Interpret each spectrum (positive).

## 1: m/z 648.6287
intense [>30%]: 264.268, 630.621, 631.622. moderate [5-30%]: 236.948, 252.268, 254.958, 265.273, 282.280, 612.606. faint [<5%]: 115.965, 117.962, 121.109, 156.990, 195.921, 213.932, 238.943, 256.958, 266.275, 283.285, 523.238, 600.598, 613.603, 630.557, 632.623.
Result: Composition C42H82NO3+; not identified further. A better scan would help confirm this. It comes off at 771 s.

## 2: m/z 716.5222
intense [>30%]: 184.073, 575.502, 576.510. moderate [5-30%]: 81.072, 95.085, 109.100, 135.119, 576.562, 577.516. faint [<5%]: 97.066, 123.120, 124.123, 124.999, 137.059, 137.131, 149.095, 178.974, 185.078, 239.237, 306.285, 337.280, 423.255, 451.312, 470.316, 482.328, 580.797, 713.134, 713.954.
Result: Composition C39H75NO8P+; not identified further. A better scan would help confirm this. It comes off at 685 s.

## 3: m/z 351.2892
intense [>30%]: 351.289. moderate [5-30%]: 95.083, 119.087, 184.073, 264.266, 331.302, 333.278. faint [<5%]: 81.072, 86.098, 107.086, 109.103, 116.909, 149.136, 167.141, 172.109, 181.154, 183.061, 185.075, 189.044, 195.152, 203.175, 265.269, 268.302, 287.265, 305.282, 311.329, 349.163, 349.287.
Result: Fragments with one fitting formula: 119.087 C9H11+, 107.086 C8H11+. It comes off at 674 s.

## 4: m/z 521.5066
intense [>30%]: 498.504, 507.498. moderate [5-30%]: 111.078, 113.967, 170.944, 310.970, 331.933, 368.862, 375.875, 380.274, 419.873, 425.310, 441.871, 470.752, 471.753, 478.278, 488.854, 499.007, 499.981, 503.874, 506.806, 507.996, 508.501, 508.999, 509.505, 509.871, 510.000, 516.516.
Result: Reads as inorganic or metal-containing ion. It comes off at 824 s.

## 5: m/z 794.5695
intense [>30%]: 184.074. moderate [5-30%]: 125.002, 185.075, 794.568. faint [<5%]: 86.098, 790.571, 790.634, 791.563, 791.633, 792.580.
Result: Composition C45H81NO8P+; not identified further. A better scan would help confirm this. It comes off at 671 s.
Peak formulas, by exact mass: 794.568: precursor; 184.074: C5H15NO4P+

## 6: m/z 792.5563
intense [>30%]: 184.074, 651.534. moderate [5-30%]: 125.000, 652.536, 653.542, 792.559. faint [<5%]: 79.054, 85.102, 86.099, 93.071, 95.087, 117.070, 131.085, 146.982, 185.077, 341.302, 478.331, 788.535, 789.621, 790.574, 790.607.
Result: Composition C45H79NO8P+; not identified further. A better scan would help confirm this. It comes off at 745 s.
Peak formulas, by exact mass: 792.559: precursor; 184.074: C5H15NO4P+; 125.000: C2H6O4P+

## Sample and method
Organism: Mus musculus
Instrument: maXis 4G
Preparation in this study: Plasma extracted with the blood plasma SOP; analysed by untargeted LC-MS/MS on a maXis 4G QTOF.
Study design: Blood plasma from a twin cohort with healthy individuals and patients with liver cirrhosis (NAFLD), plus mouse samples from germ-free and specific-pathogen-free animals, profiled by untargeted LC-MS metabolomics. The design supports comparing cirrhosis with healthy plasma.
Group: germ-free mouse
Dataset: Nobel twin study blood plasma
Tags: blood, serum, twins, NAFLD, Cirrhosis
